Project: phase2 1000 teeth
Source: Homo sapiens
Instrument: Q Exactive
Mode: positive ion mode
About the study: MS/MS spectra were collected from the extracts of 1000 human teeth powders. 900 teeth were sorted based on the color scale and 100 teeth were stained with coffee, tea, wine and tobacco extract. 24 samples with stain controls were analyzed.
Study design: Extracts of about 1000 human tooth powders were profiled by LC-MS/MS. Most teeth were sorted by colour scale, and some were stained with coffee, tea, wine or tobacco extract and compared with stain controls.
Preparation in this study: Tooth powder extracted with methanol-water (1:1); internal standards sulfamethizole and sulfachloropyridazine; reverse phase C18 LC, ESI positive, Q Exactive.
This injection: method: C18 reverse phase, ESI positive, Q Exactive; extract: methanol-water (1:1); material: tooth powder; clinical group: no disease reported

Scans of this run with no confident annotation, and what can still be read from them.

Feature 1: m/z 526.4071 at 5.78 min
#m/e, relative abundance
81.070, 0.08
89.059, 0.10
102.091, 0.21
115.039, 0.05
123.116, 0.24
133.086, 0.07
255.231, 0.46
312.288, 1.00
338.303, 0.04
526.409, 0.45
Formula candidates: C30H56NO6+ 0.65. If C30H56NO6+: main product ions: 312.288 C19H38NO2+, 255.231 C16H31O2+, 123.116 C9H15+, 115.039 C5H7O3+, 102.091 C5H12NO+, 81.070 C6H9+.

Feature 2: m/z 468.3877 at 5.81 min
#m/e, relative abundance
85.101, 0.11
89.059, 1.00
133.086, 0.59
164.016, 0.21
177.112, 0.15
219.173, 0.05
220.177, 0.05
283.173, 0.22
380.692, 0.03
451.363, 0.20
Ion C24H54NO7+, likely [M+NH4]+ of C24H50O7; structure open. Class: Organooxygen compounds.
Candidates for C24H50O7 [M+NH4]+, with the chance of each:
  Hexaethylene glycol monododecyl ether, CCCCCCCCCCCCOCCOCCOCCOCCOCCOCCO (0.38)
  CCCCCCCCCCC(C)OCCOCCOCCOCCOCCOCCO (in silico) (0.05)
  none of these (0.57)
Assigned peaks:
  451.363 = C24H51O7+
  219.173 = C15H23O+
  85.101 = C6H13+

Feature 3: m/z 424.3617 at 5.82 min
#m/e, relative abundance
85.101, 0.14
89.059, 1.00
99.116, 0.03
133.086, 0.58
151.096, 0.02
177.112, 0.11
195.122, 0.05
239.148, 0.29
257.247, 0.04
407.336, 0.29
[M+NH4]+ of C22H46O6; probably Laureth-5, CCCCCCCCCCCCOCCOCCOCCOCCOCCO or a near isomer. Class: Organooxygen compounds.
Candidates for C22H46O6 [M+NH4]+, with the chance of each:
  Laureth-5, CCCCCCCCCCCCOCCOCCOCCOCCOCCO (0.82)
  none of these (0.18)
Assigned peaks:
  407.336 = C22H47O6+
  239.148 = C10H23O6+
  195.122 = C8H19O5+
  85.101 = C6H13+

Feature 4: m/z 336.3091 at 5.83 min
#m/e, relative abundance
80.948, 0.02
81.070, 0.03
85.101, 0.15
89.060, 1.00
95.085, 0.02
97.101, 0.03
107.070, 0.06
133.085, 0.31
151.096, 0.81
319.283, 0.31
[M+NH4]+ of C18H38O4; probably Triethylene Glycol Monododecyl Ether, CCCCCCCCCCCCOCCOCCOCCO or a near isomer. Class: Organooxygen compounds.
Candidates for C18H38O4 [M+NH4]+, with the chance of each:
  Triethylene Glycol Monododecyl Ether, CCCCCCCCCCCCOCCOCCOCCO (0.72)
  2-[2-[2-(10-methylundecoxy)ethoxy]ethoxy]ethanol, CC(C)CCCCCCCCCOCCOCCOCCO (0.06)
  2-[2-[2-(3-methylundecoxy)ethoxy]ethoxy]ethanol, CCCCCCCCC(C)CCOCCOCCOCCO (0.05)
  2-[2-[2-(9-methylundecoxy)ethoxy]ethoxy]ethanol, CCC(C)CCCCCCCCOCCOCCOCCO (0.04)
  2-[2-[2-(5-methylundecoxy)ethoxy]ethoxy]ethanol, CCCCCCC(C)CCCCOCCOCCOCCO (0.03)
  none of these (0.10)
Assigned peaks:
  319.283 = C18H39O4+
  151.096 = C6H15O4+
  107.070 = C4H11O3+
  85.101 = C6H13+

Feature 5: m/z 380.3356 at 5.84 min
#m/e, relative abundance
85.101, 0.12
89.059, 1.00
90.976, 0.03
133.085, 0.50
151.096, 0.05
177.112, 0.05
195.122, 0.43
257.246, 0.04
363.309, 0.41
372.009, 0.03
[M+NH4]+ of C20H42O5; probably 3,6,9,12-Tetraoxatetracosan-1-ol, CCCCCCCCCCCCOCCOCCOCCOCCO or a near isomer. Class: Organooxygen compounds.
Candidates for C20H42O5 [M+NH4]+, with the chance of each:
  3,6,9,12-Tetraoxatetracosan-1-ol, CCCCCCCCCCCCOCCOCCOCCOCCO (0.83)
  2-[2-[2-[2-(3-methylundecoxy)ethoxy]ethoxy]ethoxy]ethanol, CCCCCCCCC(C)CCOCCOCCOCCOCCO (0.06)
  none of these (0.11)
Assigned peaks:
  363.309 = C20H43O5+
  195.122 = C8H19O5+
  151.096 = C6H15O4+
  85.101 = C6H13+

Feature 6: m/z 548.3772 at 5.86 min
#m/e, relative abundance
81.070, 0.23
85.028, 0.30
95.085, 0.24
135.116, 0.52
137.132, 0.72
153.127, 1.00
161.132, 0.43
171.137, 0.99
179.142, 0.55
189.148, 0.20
Ion C28H54NO9+, likely [M+NH4]+ of C28H50O9; structure open. Class: Fatty Acyls.
Candidates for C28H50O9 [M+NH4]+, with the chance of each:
  CCCCCCC=CCC(CC(=O)OC(CCCCCCC)CC(=O)O)OC1OC(C)C(O)C(O)C1O (0.29)
  CCCCCCC=CCC(CC(=O)O)OC(=O)CC(CCCCCCC)OC1OC(C)C(O)C(O)C1O (in silico) (0.04)
  none of these (0.67)
Assigned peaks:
  189.148 = C10H21O3+
  179.142 = C12H19O+
  171.137 = C10H19O2+
  161.132 = C12H17+
  153.127 = C10H17O+
  137.132 = C10H17+
  135.116 = C10H15+
  95.085 = C7H11+
  85.028 = C4H5O2+
  81.070 = C6H9+

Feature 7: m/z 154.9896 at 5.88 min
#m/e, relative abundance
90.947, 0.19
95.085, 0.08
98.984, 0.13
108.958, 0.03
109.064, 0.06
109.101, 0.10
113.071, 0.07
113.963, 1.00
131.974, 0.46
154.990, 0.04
Reads as inorganic or metal-containing ion.

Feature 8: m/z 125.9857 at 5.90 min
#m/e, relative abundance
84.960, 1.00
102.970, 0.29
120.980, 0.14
Probably not a sample metabolite as such: calcium adduct ion, CaC3H4NO2+.

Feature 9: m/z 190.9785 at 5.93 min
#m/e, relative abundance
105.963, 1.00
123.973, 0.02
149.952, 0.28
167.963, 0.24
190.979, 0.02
Reads as inorganic or metal-containing ion.

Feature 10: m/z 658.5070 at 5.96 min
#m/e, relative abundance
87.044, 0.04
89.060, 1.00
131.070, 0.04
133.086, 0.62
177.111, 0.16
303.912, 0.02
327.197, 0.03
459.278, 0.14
Ion C33H72NO11+, likely [M+NH4]+ of C33H68O11; structure open. Class: Organooxygen compounds.
Candidates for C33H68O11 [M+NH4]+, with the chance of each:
  C13-Alcohol-10-ethoxylate, CCCCCCCCCCCCCOCCOCCOCCOCCOCCOCCOCCOCCOCCOCCO (0.23)
  CCCCCCCCCCCC(C)OCCOCCOCCOCCOCCOCCOCCOCCOCCOCCO (0.20)
  CC(C)CCCCCCCCCCOCCOCCOCCOCCOCCOCCOCCOCCOCCOCCO (0.05)
  none of these (0.52)
Assigned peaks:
  459.278 = C20H43O11+
  177.111 = C8H17O4+
  133.086 = C6H13O3+
  89.060 = C4H9O2+
  87.044 = C4H7O2+

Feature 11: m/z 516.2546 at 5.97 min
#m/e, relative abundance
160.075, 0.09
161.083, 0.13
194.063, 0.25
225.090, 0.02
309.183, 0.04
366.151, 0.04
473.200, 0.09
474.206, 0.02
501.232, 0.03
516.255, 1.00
Formula candidates: C32H38NO3S+ 0.12.

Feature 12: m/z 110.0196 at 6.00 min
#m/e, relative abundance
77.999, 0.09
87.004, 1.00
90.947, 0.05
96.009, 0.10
Probably not a sample metabolite as such: magnesium adduct ion, MgC2H4N3O+.

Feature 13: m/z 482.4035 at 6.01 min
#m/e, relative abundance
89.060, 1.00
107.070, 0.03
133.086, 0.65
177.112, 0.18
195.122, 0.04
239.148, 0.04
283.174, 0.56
Ion C25H56NO7+, likely [M+NH4]+ of C25H52O7; structure open. Class: Organooxygen compounds.
Candidates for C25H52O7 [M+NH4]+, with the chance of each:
  CCCCCCCCCCCCCOCCOCCOCCOCCOCCOCCO (0.27)
  CCCCCCCCCCCC(C)OCCOCCOCCOCCOCCOCCO (in silico) (0.08)
  none of these (0.65)
Assigned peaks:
  283.174 = C12H27O7+
  239.148 = C10H23O6+
  195.122 = C8H19O5+

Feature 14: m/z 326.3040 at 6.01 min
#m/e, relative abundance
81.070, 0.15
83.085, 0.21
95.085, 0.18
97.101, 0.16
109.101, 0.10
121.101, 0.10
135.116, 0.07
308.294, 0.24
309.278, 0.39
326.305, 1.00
A weak lead: NAE 18:1, C20H39NO2, [M+H]+.
Assigned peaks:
  326.305 = C20H40NO2+ (precursor)
  309.278 = C20H37O2+
  308.294 = C20H38NO+
  135.116 = C10H15+
  121.101 = C9H13+
  109.101 = C8H13+
  97.101 = C7H13+
  95.085 = C7H11+
  83.085 = C6H11+
  81.070 = C6H9+

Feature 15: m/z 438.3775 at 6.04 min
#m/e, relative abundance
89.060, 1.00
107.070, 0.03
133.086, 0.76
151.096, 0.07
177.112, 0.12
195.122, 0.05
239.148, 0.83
Ion C23H52NO6+, likely [M+NH4]+ of C23H48O6; structure open. Class: Organooxygen compounds.
Candidates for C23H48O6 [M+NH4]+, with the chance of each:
  2-[2-[2-[2-(2-tridecoxyethoxy)ethoxy]ethoxy]ethoxy]ethanol, CCCCCCCCCCCCCOCCOCCOCCOCCOCCO (0.20)
  CCCCCCCCCCCC(C)OCCOCCOCCOCCOCCO (in silico) (0.11)
  none of these (0.69)
Assigned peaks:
  239.148 = C10H23O6+
  195.122 = C8H19O5+
  151.096 = C6H15O4+

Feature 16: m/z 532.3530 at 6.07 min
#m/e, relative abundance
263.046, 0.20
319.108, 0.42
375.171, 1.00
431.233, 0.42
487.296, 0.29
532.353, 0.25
Formula candidates: C31H51NO4P+ 0.42. Mass differences fit C2H7N to 487.296.

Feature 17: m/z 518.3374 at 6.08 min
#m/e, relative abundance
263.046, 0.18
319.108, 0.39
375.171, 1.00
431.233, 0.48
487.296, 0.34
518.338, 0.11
Formula candidates: C30H49NO4P+ 0.42. Mass differences fit CH5N to 487.296.

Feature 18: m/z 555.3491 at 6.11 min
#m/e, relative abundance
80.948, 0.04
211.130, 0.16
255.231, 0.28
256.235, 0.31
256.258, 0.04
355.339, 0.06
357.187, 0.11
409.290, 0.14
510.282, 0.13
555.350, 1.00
The ion is C28H52NaO9+. Class: Fatty Acyls.
Assigned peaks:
  555.350 = C28H52NaO9+ (precursor)
  409.290 = C22H42NaO5+
  357.187 = C16H30NaO7+
  255.231 = C16H31O2+
  211.130 = C10H20NaO3+

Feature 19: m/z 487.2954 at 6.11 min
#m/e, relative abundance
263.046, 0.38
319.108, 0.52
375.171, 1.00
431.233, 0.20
Tentatively CC(C)(C)c1cc2c(c(C(C)(C)C)c1)OP(=O)(O)Oc1c(cc(C(C)(C)C)cc1C(C)(C)C)C2 (C29H43O4P, [M+H]+). Class: Organic phosphoric acids and derivatives.
Candidates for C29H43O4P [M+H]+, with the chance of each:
  CC(C)(C)c1cc2c(c(C(C)(C)C)c1)OP(=O)(O)Oc1c(cc(C(C)(C)C)cc1C(C)(C)C)C2 (0.54)
  CC(C)(C)c1ccc2c(C(C)(C)C)c1Cc1c(C(C)(C)C)ccc(c1C(C)(C)C)OP(=O)(O)O2 (0.04)
  COP1(=O)Oc2c(cc(C(C)(C)C)cc2C(C)(C)C)-c2cc(C(C)(C)C)cc(C(C)(C)C)c2O1 (0.04)
  CC(C)(C)c1cc2c(c(C(C)(C)C)c1)Cc1c(cc(C(C)(C)C)cc1C(C)(C)C)OP(=O)(O)O2 (0.04)
  none of these (0.34)
Assigned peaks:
  431.233 = C25H36O4P+
  375.171 = C21H28O4P+
  319.108 = C17H20O4P+
  263.046 = C13H12O4P+

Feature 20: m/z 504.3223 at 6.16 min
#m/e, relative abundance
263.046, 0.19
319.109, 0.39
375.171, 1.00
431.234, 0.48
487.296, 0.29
Tentatively CC(C)(C)c1cc2c(c(C(C)(C)C)c1)OP(=O)(O)Oc1c(cc(C(C)(C)C)cc1C(C)(C)C)C2 (C29H43O4P, [M+NH4]+).
Candidates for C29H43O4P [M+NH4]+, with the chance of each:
  CC(C)(C)c1cc2c(c(C(C)(C)C)c1)OP(=O)(O)Oc1c(cc(C(C)(C)C)cc1C(C)(C)C)C2 (0.63)
  none of these (0.37)
Assigned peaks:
  487.296 = C29H44O4P+
  431.234 = C25H36O4P+
  375.171 = C21H28O4P+
  319.109 = C17H20O4P+
  263.046 = C13H12O4P+

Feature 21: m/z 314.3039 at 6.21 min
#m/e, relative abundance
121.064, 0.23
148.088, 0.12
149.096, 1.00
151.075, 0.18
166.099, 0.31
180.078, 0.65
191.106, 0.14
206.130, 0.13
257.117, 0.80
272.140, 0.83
Best ion formula, uncertain: C19H40NO2+.

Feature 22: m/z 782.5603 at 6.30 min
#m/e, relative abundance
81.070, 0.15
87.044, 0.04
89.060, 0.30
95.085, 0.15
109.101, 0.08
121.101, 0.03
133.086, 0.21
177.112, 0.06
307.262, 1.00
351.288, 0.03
Ion C40H80NO13+, likely [M+NH4]+ of C40H76O13; structure open.
Candidates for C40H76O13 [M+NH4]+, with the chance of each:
  CCCCCC=CCC=CCCCCCCCC(=O)OCCOCCOCCOCCOCCOCCOCCOCCOCCOCCOCCO (in silico) (0.20)
  none of these (0.80)
Assigned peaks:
  307.262 = C20H35O2+
  177.112 = C8H17O4+
  133.086 = C6H13O3+
  109.101 = C8H13+
  95.085 = C7H11+
  89.060 = C4H9O2+
  81.070 = C6H9+

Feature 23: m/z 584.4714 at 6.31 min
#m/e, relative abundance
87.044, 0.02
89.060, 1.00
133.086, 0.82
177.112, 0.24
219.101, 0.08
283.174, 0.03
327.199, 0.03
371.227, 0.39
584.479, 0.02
[M+NH4]+ of C30H62O9; a weak lead is CCCCCCCCCCCCCCOCCOCCOCCOCCOCCOCCOCCOCCO or something close to it. Class: Organooxygen compounds.
Candidates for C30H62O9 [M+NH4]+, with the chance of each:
  CCCCCCCCCCCCCCOCCOCCOCCOCCOCCOCCOCCOCCO (0.60)
  none of these (0.40)
Assigned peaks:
  371.227 = C16H35O9+
  219.101 = C13H15O3+
  177.112 = C8H17O4+
  133.086 = C6H13O3+
  89.060 = C4H9O2+

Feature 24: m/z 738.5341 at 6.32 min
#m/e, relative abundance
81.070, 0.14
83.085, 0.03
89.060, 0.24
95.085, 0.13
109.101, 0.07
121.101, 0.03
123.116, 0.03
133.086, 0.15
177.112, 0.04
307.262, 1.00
[M+NH4]+ of C38H72O12; a weak lead is CCCCCC=CCC=CCCCCCCCC(=O)OCCOCCOCCOCCOCCOCCOCCOCCOCCOCCO or something close to it.
Candidates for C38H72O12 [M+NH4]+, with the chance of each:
  CCCCCC=CCC=CCCCCCCCC(=O)OCCOCCOCCOCCOCCOCCOCCOCCOCCOCCO (0.65)
  none of these (0.35)
Assigned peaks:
  307.262 = C20H35O2+
  133.086 = C6H13O3+
  109.101 = C8H13+
  95.085 = C7H11+
  89.060 = C4H9O2+
  81.070 = C6H9+

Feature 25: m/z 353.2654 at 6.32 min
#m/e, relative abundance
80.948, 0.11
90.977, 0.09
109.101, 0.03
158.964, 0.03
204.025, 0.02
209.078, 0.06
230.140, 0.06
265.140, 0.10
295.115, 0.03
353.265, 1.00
The ion is C19H38NaO4+. A better scan would help confirm this.

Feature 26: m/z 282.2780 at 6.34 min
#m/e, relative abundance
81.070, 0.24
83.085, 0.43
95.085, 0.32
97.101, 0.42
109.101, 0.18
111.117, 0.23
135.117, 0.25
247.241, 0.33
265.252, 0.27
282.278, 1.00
A weak lead: FA 18:1 amide, C18H35NO, [M+H]+.
Assigned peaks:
  282.278 = C18H36NO+ (precursor)
  265.252 = C18H33O+
  247.241 = C18H31+
  135.117 = C10H15+
  111.117 = C8H15+
  109.101 = C8H13+
  97.101 = C7H13+
  95.085 = C7H11+
  83.085 = C6H11+
  81.070 = C6H9+

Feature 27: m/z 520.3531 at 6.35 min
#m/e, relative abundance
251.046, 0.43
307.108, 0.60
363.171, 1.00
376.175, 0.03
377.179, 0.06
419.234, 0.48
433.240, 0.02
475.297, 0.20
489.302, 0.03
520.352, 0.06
[M+NH4]+ of C30H47O4P, probably bis(2,4-ditert-butylphenyl) ethyl phosphate, CCOP(=O)(Oc1ccc(C(C)(C)C)cc1C(C)(C)C)Oc1ccc(C(C)(C)C)cc1C(C)(C)C.
Candidates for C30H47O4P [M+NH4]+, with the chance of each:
  bis(2,4-ditert-butylphenyl) ethyl phosphate, CCOP(=O)(Oc1ccc(C(C)(C)C)cc1C(C)(C)C)Oc1ccc(C(C)(C)C)cc1C(C)(C)C (0.75)
  none of these (0.25)
Assigned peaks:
  520.352 = C30H51NO4P+ (precursor)
  475.297 = C28H44O4P+
  419.234 = C24H36O4P+
  363.171 = C20H28O4P+
  307.108 = C16H20O4P+
  251.046 = C12H12O4P+

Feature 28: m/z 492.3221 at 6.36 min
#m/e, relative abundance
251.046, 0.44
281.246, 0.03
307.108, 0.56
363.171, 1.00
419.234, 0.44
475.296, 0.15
Tentatively bis(2,4-ditert-butylphenyl) hydrogen phosphate, CC(C)(C)c1ccc(OP(=O)(O)Oc2ccc(C(C)(C)C)cc2C(C)(C)C)c(C(C)(C)C)c1 (C28H43O4P, [M+NH4]+). Class: Organic phosphoric acids and derivatives.
Candidates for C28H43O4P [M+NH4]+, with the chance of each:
  bis(2,4-ditert-butylphenyl) hydrogen phosphate, CC(C)(C)c1ccc(OP(=O)(O)Oc2ccc(C(C)(C)C)cc2C(C)(C)C)c(C(C)(C)C)c1 (0.64)
  bis(2,6-ditert-butylphenyl) hydrogen phosphate, CC(C)(C)c1cccc(C(C)(C)C)c1OP(=O)(O)Oc1c(C(C)(C)C)cccc1C(C)(C)C (0.04)
  bis(3,5-ditert-butylphenyl) hydrogen phosphate, CC(C)(C)c1cc(OP(=O)(O)Oc2cc(C(C)(C)C)cc(C(C)(C)C)c2)cc(C(C)(C)C)c1 (0.03)
  none of these (0.29)
Assigned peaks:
  475.296 = C28H44O4P+
  419.234 = C24H36O4P+
  363.171 = C20H28O4P+
  307.108 = C16H20O4P+
  251.046 = C12H12O4P+

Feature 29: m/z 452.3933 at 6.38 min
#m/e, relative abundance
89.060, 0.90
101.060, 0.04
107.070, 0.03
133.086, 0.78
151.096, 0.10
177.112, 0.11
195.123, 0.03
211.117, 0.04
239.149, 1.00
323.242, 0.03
[M+NH4]+ of C24H50O6; probably CCCCCCCCCCCCCCOCCOCCOCCOCCOCCO or a near isomer. Class: Organooxygen compounds.
Candidates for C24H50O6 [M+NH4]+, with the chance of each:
  CCCCCCCCCCCCCCOCCOCCOCCOCCOCCO (0.74)
  none of these (0.26)
Assigned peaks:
  239.149 = C10H23O6+
  151.096 = C6H15O4+

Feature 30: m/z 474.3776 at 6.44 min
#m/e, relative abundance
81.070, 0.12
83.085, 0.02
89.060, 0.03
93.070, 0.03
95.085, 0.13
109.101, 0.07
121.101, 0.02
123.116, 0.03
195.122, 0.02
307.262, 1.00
Ion C26H52NO6+, likely [M+NH4]+ of C26H48O6; structure open. Much of the strong signal is not assigned to this ion.

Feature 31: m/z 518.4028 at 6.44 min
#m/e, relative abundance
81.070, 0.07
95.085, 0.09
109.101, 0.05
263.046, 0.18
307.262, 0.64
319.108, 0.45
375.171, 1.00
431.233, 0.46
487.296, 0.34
Best ion formula, uncertain: C28H56NO7+. Much of the strong signal is not assigned to this ion.

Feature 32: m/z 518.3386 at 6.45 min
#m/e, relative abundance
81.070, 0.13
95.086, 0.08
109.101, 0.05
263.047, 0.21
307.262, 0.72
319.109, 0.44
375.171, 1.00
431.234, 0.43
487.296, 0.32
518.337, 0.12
Formula candidates: C30H49NO4P+ 0.12. Mass differences fit CH5N to 487.296. By mass alone: 109.101 C8H13+, 95.086 C7H11+, 81.070 C6H9+.

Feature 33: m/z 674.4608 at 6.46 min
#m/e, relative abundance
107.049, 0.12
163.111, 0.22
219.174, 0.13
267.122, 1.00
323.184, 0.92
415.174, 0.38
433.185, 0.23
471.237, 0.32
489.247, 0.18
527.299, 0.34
[M+NH4]+ of C39H60O8, probably CC(C)(C)c1cc(CCC(=O)OCC(CO)(CO)COC(=O)CCc2cc(C(C)(C)C)c(O)c(C(C)(C)C)c2)cc(C(C)(C)C)c1O. Class: Benzene and substituted derivatives.
Candidates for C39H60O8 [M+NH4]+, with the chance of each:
  CC(C)(C)c1cc(CCC(=O)OCC(CO)(CO)COC(=O)CCc2cc(C(C)(C)C)c(O)c(C(C)(C)C)c2)cc(C(C)(C)C)c1O (0.77)
  none of these (0.23)
Assigned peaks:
  489.247 = C27H37O8+
  433.185 = C23H29O8+
  323.184 = C18H27O5+
  267.122 = C14H19O5+
  219.174 = C15H23O+ (piece *Cc1cc(C(C)(C)C)c(O)c(C(C)(C)C)c1)
  163.111 = C11H15O+
  107.049 = C7H7O+ hydroxybenzyl

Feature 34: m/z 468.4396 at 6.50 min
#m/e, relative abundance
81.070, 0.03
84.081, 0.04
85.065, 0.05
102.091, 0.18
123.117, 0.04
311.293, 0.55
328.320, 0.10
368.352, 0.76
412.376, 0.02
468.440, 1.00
[M+H]+ of C29H57NO3; probably CCCCCCCCCCCCCCCCCC(=O)OCCN1C(C)(C)CC(O)CC1(C)C or a near isomer. Class: Fatty Acyls.
Candidates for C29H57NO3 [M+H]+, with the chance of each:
  CCCCCCCCCCCCCCCCCC(=O)OCCN1C(C)(C)CC(O)CC1(C)C (0.71)
  none of these (0.29)
Assigned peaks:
  468.440 = C29H58NO3+ (precursor)
  368.352 = C23H46NO2+
  328.320 = C20H42NO2+
  311.293 = C20H39O2+
  123.117 = C9H15+
  102.091 = C5H12NO+
  85.065 = C5H9O+
  84.081 = C5H10N+
  81.070 = C6H9+
